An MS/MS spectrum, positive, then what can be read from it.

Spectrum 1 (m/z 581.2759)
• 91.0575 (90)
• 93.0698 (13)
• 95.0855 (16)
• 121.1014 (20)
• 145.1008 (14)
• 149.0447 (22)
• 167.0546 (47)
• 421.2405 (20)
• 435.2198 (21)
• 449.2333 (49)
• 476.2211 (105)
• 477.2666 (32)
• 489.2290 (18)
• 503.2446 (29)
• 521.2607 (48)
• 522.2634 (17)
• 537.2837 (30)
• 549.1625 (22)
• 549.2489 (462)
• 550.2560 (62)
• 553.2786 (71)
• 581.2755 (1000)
Likely formula C34H36N4O5 ([M+H]+, ion C34H37N4O5+). A better scan would help confirm this. Confidence 0.89. RT = 692 s.
Fragment ions: 149.0447 = C5H9O5+ | 449.2333 = C29H29N4O+ | 476.2211 = C32H30NO3+ | 503.2446 = C32H31N4O2+ | 549.2489 = C33H33N4O4+ | 550.2560 = C33H34N4O4+• | 581.2755 = C34H37N4O5+ (precursor)
Chance of each structure for C34H36N4O5 [M+H]+: C=CC1=C(C)c2cc3nc(c4c5[nH]c(cc6[nH]c(cc1n2)C(C)C6CC)c(C)c5C(=O)OC4=O)C(CCC(=O)OC)C3C: 26% | something else: 74%

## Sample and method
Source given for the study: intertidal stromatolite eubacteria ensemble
MS platform: Q Exactive
Study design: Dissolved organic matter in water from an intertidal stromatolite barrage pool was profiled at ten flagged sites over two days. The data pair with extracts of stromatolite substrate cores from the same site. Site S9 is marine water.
This injection: method: C18 reverse phase, positive ESI, Q Exactive; site: S2; extract: methanol (100%); material: pool water (dissolved organic matter); setting: stromatolite barrage pool
Data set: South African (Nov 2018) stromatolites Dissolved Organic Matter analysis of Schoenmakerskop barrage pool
